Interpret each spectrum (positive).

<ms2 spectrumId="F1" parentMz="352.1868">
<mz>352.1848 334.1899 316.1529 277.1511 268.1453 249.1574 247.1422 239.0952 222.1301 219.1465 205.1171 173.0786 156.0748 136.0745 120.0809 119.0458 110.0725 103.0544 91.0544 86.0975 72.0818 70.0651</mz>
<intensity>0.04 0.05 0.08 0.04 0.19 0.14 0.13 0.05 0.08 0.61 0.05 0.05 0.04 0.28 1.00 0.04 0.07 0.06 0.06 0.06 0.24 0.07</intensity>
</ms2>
Tentatively Phe-Val-Ser, CC(C)C(NC(=O)C(N)Cc1ccccc1)C(=O)NC(CO)C(=O)O or a related isomer (C17H25N3O5, [M+H]+). Estimated probability 0.52. It comes off at 2.5 min.
Peaks:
- 70.0651: C4H8N+
- 72.0818: C4H10N+
- 86.0975: C5H12N+
- 91.0544: C7H7+
- 103.0544: C8H7+
- 120.0809: C8H10N+
- 136.0745: C8H10NO+
- 205.1171: C8H17N2O4+
- 268.1453: C16H18N3O+ (loss of CH8O4)
- 352.1848: C17H26N3O5+ precursor
Ranked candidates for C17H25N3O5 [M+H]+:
- 0.34 Phe-Val-Ser, CC(C)C(NC(=O)C(N)Cc1ccccc1)C(=O)NC(CO)C(=O)O
- 0.06 Phe-Ser-Val, CC(C)C(NC(=O)C(CO)NC(=O)C(N)Cc1ccccc1)C(=O)O
- 0.60 other

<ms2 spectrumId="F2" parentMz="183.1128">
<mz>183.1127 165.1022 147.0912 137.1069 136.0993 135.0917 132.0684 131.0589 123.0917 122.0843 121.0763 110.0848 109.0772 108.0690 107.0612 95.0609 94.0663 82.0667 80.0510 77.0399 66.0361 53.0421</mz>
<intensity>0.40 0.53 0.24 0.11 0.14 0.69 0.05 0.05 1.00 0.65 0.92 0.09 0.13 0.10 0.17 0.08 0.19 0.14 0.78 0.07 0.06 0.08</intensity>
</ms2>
Ion C9H15N2O2+, likely [M+H]+ of C9H14N2O2; structure open. Estimated probability 0.89. It comes off at 2.5 min.
Peaks:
- 94.0663: C6H8N+ (loss of C3H7NO2)
- 95.0609: C5H7N2+ (loss of C4H8O2)
- 107.0612: C6H7N2+ (loss of C3H8O2)
- 109.0772: C6H9N2+ (loss of C3H6O2)
- 121.0763: C7H9N2+ (loss of C2H6O2)
- 122.0843: C7H10N2+•
- 123.0917: C7H11N2+ (loss of C2H4O2)
- 135.0917: C8H11N2+ (loss of CH4O2)
- 136.0993: C8H12N2+•
- 137.1069: C8H13N2+ (loss of CH2O2)
- 147.0912: C9H11N2+ (loss of 2 H2O)
- 165.1022: C9H13N2O+ (loss of H2O)
- 183.1127: C9H15N2O2+ precursor
Ranked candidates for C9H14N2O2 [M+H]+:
- 0.06 Cc1cnc(C)c(CC(O)CO)n1 (in silico)
- 0.04 Cc1cnc(CC(O)CO)c(C)n1 (in silico)
- 0.04 3-(5,6-dimethylpyrazin-2-yl)propane-1,2-diol, Cc1ncc(CC(O)CO)nc1C (in silico)
- 0.86 other

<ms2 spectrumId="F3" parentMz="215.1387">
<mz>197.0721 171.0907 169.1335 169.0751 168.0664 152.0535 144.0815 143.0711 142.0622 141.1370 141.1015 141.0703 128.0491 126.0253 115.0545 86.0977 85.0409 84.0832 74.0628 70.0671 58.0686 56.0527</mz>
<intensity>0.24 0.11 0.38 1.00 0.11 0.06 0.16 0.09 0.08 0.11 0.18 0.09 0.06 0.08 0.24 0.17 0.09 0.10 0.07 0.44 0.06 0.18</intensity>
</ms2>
Ion formula C10H19N2O3+; adduct and structure open. A better scan would help confirm this. Some main peaks are unassigned, so the spectrum may be mixed. It comes off at 2.5 min.

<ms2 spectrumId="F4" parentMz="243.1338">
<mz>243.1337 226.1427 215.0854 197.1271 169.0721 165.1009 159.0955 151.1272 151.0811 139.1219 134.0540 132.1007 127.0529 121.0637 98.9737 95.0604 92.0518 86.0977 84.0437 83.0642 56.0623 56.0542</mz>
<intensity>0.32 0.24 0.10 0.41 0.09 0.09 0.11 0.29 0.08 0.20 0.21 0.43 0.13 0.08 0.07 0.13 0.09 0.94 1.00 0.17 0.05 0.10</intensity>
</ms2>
Ion C11H19N2O4+, likely [M+H]+ of C11H18N2O4; structure open. Likely class: Carboxylic acids and derivatives. Estimated probability 0.83. It comes off at 2.5 min.
Peaks:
- 84.0437: C4H6NO+
- 86.0977: C5H12N+
- 95.0604: C5H7N2+
- 121.0637: C8H9O+
- 139.1219: C8H15N2+
- 197.1271: C10H17N2O2+ (loss of CH2O2)
- 243.1337: C11H19N2O4+ precursor
Ranked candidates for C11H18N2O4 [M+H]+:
- 0.13 Pyroglutamylleucine, CC(C)CC(NC(=O)C1CCC(=O)N1)C(=O)O
- 0.05 PyroglutamylIsoleucine, CCC(C)C(NC(=O)C1CCC(=O)N1)C(=O)O
- 0.82 other

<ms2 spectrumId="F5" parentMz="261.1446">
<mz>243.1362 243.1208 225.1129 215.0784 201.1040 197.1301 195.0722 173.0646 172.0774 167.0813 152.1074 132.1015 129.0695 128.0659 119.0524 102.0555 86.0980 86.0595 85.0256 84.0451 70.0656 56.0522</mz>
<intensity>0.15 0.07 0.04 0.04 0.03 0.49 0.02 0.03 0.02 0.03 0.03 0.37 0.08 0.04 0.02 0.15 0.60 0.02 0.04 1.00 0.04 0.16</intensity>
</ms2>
Ion C11H21N2O5+, likely [M+H]+ of C11H20N2O5; structure open. Likely class: Carboxylic acids and derivatives. A better scan would help confirm this. Estimated probability 0.89. It comes off at 2.5 min.
Peaks:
- 84.0451: C4H6NO+
- 102.0555: C4H8NO2+
- 129.0695: C10H9+
- 132.1015: C6H14NO2+
Ranked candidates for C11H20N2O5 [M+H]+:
- 0.28 Glu-Leu, CC(C)CC(NC(=O)C(N)CCC(=O)O)C(=O)O
- 0.72 other

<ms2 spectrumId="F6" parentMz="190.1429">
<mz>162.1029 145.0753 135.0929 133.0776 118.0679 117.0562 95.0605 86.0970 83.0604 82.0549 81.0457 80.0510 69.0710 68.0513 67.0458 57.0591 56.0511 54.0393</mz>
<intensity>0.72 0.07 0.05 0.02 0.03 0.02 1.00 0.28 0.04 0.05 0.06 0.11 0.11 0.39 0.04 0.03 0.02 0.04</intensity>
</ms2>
Ion formula probably C9H20NO3+. A better scan would help confirm this. Some main peaks are unassigned, so the spectrum may be mixed. It comes off at 2.5 min.

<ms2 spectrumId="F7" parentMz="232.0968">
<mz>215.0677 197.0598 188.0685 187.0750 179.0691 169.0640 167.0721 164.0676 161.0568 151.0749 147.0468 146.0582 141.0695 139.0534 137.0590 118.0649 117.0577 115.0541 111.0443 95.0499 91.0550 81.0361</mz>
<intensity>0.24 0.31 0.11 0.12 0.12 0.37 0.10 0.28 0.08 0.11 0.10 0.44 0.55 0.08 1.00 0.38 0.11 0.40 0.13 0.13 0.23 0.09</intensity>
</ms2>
Tentatively 1-(furan-2-yl)-1,2,3,4-tetrahydroisoquinoline-6,7-diol, Oc1cc2c(cc1O)C(c1ccco1)NCC2 or a related isomer (C13H13NO3, [M+H]+). Likely class: Tetrahydroisoquinolines. Estimated probability 0.51. It comes off at 2.5 min.
Peaks:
- 91.0550: C7H7+
- 95.0499: C6H7O+
- 111.0443: C6H7O2+
- 115.0541: C9H7+
- 118.0649: C8H8N+
- 137.0590: C8H9O2+ (loss of C5H5NO)
- 139.0534: C11H7+ (loss of C2H7NO3)
- 141.0695: C11H9+ (loss of C2H5NO3)
- 151.0749: C9H11O2+ (loss of C4H3NO)
- 169.0640: C12H9O+ (loss of CH5NO2)
- 179.0691: C10H11O3+ (loss of C3H3N)
- 187.0750: C12H11O2+ (loss of CH3NO)
- 197.0598: C13H9O2+ (loss of H2O + NH3)
Ranked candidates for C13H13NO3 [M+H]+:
- 0.17 1-(furan-2-yl)-1,2,3,4-tetrahydroisoquinoline-6,7-diol, Oc1cc2c(cc1O)C(c1ccco1)NCC2
- 0.83 other

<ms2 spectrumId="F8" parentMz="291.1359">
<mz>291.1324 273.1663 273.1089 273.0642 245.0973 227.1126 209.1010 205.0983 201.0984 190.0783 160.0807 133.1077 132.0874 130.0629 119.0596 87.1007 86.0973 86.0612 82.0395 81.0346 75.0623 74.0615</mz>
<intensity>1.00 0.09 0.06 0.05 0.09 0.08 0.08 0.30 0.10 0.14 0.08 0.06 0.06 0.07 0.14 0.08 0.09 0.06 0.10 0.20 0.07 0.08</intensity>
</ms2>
Candidate ion formulas, none certain: C12H23N2O4S+, score 0.10. Low-mass fragments fit 86.0973 C5H12N+, 86.0612 C4H8NO+, 82.0395 C3H4N3+, 81.0346 C5H5O+. It comes off at 2.5 min.

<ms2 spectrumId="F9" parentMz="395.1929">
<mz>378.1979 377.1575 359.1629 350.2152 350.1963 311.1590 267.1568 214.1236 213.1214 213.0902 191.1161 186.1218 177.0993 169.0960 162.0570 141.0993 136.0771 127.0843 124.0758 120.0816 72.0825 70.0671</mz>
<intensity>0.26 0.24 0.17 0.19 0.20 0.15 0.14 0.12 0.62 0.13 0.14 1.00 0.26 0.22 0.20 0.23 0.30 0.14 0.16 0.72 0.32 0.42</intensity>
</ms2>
Low-mass fragments fit 120.0816 C8H10N+. It comes off at 2.5 min.

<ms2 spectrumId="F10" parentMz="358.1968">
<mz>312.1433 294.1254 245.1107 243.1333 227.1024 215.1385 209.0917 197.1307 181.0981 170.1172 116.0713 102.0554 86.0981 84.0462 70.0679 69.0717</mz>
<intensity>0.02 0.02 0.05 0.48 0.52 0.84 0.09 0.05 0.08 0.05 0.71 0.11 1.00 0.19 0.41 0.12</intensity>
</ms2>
Ion formula C16H28N3O6+; adduct and structure open. Likely class: Carboxylic acids and derivatives. Estimated probability 1.00. It comes off at 2.6 min.
Peaks:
- 102.0554: C4H8NO2+
- 116.0713: C5H10NO2+
- 170.1172: C9H16NO2+
- 181.0981: C9H13N2O2+
- 209.0917: C10H13N2O3+
- 215.1385: C10H19N2O3+
- 227.1024: C10H15N2O4+
- 243.1333: C11H19N2O4+

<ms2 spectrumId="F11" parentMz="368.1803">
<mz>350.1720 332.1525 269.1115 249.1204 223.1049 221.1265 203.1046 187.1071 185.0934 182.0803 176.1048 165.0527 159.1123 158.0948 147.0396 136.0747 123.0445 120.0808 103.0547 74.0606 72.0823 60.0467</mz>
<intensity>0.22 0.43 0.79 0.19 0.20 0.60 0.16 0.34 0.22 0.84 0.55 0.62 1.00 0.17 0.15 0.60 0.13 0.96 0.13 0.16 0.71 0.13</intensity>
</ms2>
Tentatively Val-Ser-Tyr, CC(C)C(N)C(=O)NC(CO)C(=O)NC(Cc1ccc(O)cc1)C(=O)O or a related isomer (C17H25N3O6, [M+H]+). Likely class: Polypeptides. Estimated probability 0.52. It comes off at 2.6 min.
Peaks:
- 74.0606: C3H8NO+
- 103.0547: C8H7+
- 120.0808: C8H10N+
- 123.0445: C7H7O2+
- 136.0747: C8H10NO+
- 147.0396: C4H7N2O4+
- 159.1123: C7H15N2O2+
- 165.0527: C7H7N3O2+•
- 182.0803: C9H12NO3+
- 185.0934: C8H13N2O3+
- 187.1071: C8H15N2O3+
- 203.1046: C11H13N3O+•
- 269.1115: C12H17N2O5+ (loss of C5H9NO)
- 350.1720: C17H24N3O5+ (loss of H2O)
Ranked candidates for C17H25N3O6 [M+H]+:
- 0.23 Val-Ser-Tyr, CC(C)C(N)C(=O)NC(CO)C(=O)NC(Cc1ccc(O)cc1)C(=O)O
- 0.77 other

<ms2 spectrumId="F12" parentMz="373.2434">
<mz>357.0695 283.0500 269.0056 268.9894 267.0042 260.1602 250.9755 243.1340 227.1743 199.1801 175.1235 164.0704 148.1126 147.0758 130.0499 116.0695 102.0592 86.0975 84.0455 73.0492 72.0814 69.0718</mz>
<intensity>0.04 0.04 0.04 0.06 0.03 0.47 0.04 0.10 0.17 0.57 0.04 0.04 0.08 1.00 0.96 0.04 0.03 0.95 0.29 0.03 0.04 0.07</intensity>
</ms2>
Tentatively Ile-Ile-Gln, CCC(C)C(N)C(=O)NC(C(=O)NC(CCC(N)=O)C(=O)O)C(C)CC or a related isomer (C17H32N4O5, [M+H]+). Estimated probability 0.52. It comes off at 2.6 min.
Peaks:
- 84.0455: C4H6NO+
- 86.0975: C5H12N+
- 130.0499: C5H8NO3+
- 147.0758: C5H11N2O3+
- 148.1126: C10H14N+
- 164.0704: C9H10NO2+
- 199.1801: C11H23N2O+
- 227.1743: C12H23N2O2+
- 243.1340: C11H19N2O4+
- 260.1602: C11H22N3O4+
Ranked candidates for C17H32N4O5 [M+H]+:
- 0.12 Leu-Leu-Gln, CC(C)CC(N)C(=O)NC(CC(C)C)C(=O)NC(CCC(N)=O)C(=O)O
- 0.09 Ile-Ile-Gln, CCC(C)C(N)C(=O)NC(C(=O)NC(CCC(N)=O)C(=O)O)C(C)CC
- 0.08 Leu-Ile-Gln, CCC(C)C(NC(=O)C(N)CC(C)C)C(=O)NC(CCC(N)=O)C(=O)O
- 0.07 Ile-Leu-Gln, CCC(C)C(N)C(=O)NC(CC(C)C)C(=O)NC(CCC(N)=O)C(=O)O
- 0.64 other

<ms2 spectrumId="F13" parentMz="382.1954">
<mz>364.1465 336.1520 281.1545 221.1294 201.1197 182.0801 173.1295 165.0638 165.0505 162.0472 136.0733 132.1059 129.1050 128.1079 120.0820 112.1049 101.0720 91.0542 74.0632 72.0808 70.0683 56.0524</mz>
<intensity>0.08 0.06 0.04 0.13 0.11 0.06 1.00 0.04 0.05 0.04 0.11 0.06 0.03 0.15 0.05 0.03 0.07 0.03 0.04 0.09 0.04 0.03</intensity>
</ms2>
Ion formula probably C18H28N3O6+. A better scan would help confirm this. Estimated probability 0.68. It comes off at 2.6 min.
Peaks:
- 72.0808: C4H10N+
- 101.0720: C4H9N2O+
- 120.0820: C8H10N+
- 128.1079: C7H14NO+
- 165.0505: C4H9N2O5+
- 173.1295: C8H17N2O2+
- 182.0801: C9H12NO3+
- 221.1294: C12H17N2O2+
Ranked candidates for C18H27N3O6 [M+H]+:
- 0.13 Thr-Val-Tyr, CC(C)C(NC(=O)C(N)C(C)O)C(=O)NC(Cc1ccc(O)cc1)C(=O)O
- 0.05 Val-Thr-Tyr, CC(C)C(N)C(=O)NC(C(=O)NC(Cc1ccc(O)cc1)C(=O)O)C(C)O
- 0.03 Ser-Ile-Tyr, CCC(C)C(NC(=O)C(N)CO)C(=O)NC(Cc1ccc(O)cc1)C(=O)O
- 0.03 Ser-Leu-Tyr, CC(C)CC(NC(=O)C(N)CO)C(=O)NC(Cc1ccc(O)cc1)C(=O)O
- 0.76 other

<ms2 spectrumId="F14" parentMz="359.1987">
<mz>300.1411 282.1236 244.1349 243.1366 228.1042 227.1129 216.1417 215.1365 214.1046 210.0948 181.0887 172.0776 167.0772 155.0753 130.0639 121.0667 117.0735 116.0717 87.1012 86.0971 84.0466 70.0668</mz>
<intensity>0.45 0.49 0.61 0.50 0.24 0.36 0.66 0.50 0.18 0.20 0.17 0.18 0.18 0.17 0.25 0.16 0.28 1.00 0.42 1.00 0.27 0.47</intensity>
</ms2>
Ion formula probably C16H28N3O6+. What was isolated is the M+1 isotope of that ion. It comes off at 2.6 min.

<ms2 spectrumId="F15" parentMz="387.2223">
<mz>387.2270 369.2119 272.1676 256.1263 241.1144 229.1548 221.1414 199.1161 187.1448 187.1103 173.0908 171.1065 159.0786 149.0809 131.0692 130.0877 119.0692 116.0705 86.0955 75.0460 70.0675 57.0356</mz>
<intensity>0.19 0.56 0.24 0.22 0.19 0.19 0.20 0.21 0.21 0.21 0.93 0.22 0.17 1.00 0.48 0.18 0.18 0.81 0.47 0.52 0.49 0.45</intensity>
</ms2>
Ion formula probably C17H31N4O6+. Estimated probability 0.57. It comes off at 2.6 min.
Peaks:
- 86.0955: C5H12N+
- 116.0705: C5H10NO2+
- 149.0809: C6H13O4+
- 159.0786: C9H9N3+•
- 173.0908: C7H13N2O3+
- 187.1103: C11H13N3+•
- 187.1448: C9H19N2O2+
- 229.1548: C11H21N2O3+
- 241.1144: C6H17N4O6+
- 369.2119: C17H29N4O5+ (loss of H2O)
- 387.2270: C17H31N4O6+ precursor

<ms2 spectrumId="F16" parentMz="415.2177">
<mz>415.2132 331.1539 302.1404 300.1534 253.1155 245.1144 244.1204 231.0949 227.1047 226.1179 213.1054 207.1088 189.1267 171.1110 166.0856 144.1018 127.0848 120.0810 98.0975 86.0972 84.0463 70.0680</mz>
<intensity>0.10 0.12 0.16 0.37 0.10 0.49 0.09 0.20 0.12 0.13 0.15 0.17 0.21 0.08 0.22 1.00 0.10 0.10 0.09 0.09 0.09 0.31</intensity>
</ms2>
Low-mass fragments fit 120.0810 C8H10N+, 98.0975 C6H12N+, 86.0972 C5H12N+. It comes off at 2.6 min.

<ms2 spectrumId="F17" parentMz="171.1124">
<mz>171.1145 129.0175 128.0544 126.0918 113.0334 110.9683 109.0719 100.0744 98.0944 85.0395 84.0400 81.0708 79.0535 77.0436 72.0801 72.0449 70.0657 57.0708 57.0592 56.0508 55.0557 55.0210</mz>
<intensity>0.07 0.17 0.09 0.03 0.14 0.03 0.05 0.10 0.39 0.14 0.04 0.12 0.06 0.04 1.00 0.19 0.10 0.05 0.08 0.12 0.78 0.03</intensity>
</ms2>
Ion C8H15N2O2+, likely [M+H]+ of C8H14N2O2; structure open. A better scan would help confirm this. Estimated probability 0.82. It comes off at 2.6 min.
Peaks:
- 57.0708: C4H9+
- 70.0657: C4H8N+
- 72.0449: C3H6NO+ (loss of C5H9NO)
- 72.0801: C4H10N+ (loss of C4H5NO2)
- 79.0535: C6H7+ (loss of C2H8N2O2)
- 81.0708: C6H9+ (loss of C2H6N2O2)
- 85.0395: C3H5N2O+ (loss of C5H10O)
- 113.0334: C4H5N2O2+ (loss of C4H10)
- 171.1145: C8H15N2O2+ precursor
Ranked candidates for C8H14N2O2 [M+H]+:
- 0.20 2-methyl-5-propan-2-yl-2,5-dihydropyrazine-3,6-diol, CC1N=C(O)C(C(C)C)N=C1O
- 0.05 3-methyl-6-propylpiperazine-2,5-dione, CCCC1NC(=O)C(C)NC1=O
- 0.75 other

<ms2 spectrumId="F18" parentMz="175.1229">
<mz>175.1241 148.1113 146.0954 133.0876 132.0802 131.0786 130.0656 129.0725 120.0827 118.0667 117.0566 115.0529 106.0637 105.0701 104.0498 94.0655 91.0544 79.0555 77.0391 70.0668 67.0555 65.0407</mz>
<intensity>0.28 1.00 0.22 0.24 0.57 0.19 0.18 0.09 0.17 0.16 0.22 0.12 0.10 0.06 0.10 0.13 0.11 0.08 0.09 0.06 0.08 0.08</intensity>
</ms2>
Ion C11H15N2+, likely [M+H]+ of C11H14N2; structure open. Estimated probability 0.74. It comes off at 2.6 min.
Peaks:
- 77.0391: C6H5+ (loss of C5H10N2)
- 79.0555: C6H7+ (loss of C5H8N2)
- 91.0544: C7H7+ (loss of C4H8N2)
- 94.0655: C6H8N+ (loss of C5H7N)
- 104.0498: C7H6N+ (loss of C4H9N)
- 105.0701: C8H9+ (loss of C3H6N2)
- 117.0566: C8H7N+•
- 130.0656: C9H8N+ (loss of C2H7N)
- 132.0802: C9H10N+ (loss of C2H5N)
- 146.0954: C10H12N+ (loss of CH3N)
- 148.1113: C10H14N+ (loss of HCN)
- 175.1241: C11H15N2+ precursor

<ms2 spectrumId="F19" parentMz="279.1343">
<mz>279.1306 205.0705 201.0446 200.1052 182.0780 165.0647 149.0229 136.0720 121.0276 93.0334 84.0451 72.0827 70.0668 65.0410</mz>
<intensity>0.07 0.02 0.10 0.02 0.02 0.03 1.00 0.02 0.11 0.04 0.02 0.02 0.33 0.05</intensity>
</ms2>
Ion formula probably C14H19N2O4+. Estimated probability 0.61. It comes off at 2.6 min.
Peaks:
- 121.0276: C7H5O2+
- 149.0229: C8H5O3+

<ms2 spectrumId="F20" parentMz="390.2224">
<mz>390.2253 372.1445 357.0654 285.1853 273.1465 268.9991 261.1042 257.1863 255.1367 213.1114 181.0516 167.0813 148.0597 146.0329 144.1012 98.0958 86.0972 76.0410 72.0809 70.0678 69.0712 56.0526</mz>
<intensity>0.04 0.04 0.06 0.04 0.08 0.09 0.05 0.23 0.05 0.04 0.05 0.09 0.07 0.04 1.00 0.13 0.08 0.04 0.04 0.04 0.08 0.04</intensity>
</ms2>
Ion C17H32N3O7+, likely [M+H]+ of C17H31N3O7; structure open. A better scan would help confirm this. Estimated probability 0.82. It comes off at 2.6 min.
Peaks:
- 86.0972: C5H12N+
- 98.0958: C6H12N+
- 144.1012: C7H14NO2+
- 148.0597: C5H10NO4+
- 167.0813: C8H11N2O2+
- 257.1863: C13H25N2O3+
- 390.2253: C17H32N3O7+ precursor

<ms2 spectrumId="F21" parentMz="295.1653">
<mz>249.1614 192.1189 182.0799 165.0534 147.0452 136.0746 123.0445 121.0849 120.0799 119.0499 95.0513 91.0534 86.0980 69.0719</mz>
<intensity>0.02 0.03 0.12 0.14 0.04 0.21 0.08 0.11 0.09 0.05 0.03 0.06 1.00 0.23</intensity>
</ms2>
Ion formula C15H23N2O4+; adduct and structure open. Some main peaks are unassigned, so the spectrum may be mixed. It comes off at 2.6 min.

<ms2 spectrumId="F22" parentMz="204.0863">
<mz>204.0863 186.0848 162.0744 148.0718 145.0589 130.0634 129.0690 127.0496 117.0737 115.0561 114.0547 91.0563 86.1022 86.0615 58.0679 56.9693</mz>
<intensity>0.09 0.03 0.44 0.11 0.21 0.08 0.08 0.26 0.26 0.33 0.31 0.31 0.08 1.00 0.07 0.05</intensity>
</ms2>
Ion formula probably C8H14NO5+. Another ion of the same compound would help confirm this. Some main peaks are unassigned, so the spectrum may be mixed. It comes off at 2.6 min.

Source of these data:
Source given for the study: vinegar
Mass spectrometer: Agilent 5977B,  TripleTOF5600
Material: commercial vinegar
Title: Comprehensive Metabolomic Comparison of Five Cereal Vinegars Using Non-Targeted and Chemical Isotope Labeling LC-MS Analysis
Accession: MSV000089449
